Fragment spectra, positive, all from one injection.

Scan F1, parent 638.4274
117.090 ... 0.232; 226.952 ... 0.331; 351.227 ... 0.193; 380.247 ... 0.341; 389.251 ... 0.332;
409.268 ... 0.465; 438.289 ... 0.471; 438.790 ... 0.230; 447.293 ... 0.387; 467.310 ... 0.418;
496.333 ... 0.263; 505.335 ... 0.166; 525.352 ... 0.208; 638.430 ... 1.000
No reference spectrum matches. Tentative formulas, best first: C35H60NO9+ (score 0.10, explains 69%). Eluted at 659 s.

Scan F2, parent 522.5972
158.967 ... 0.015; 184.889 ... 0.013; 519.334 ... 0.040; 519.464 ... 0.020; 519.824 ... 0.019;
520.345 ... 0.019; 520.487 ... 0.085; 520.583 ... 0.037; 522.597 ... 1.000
Tentative composition C36H76N+. Eluted at 674 s.

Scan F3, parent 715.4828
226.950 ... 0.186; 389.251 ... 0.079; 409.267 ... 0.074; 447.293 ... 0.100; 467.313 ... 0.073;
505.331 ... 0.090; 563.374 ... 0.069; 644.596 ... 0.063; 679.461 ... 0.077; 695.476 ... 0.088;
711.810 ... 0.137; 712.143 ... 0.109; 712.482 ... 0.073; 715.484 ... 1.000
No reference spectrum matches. Formula: undetermined. Precursor loses HF to 695.476, 2 H2O to 679.461. Eluted at 721 s.

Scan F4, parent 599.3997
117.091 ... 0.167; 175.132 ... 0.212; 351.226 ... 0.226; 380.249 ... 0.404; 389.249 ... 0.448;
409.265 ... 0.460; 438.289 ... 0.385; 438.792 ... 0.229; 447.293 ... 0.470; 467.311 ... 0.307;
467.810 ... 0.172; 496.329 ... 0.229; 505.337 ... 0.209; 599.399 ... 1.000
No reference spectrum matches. Formula: undetermined. Eluted at 628 s.

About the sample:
Species: Homo sapiens
Mass spectrometer: impact
Sample: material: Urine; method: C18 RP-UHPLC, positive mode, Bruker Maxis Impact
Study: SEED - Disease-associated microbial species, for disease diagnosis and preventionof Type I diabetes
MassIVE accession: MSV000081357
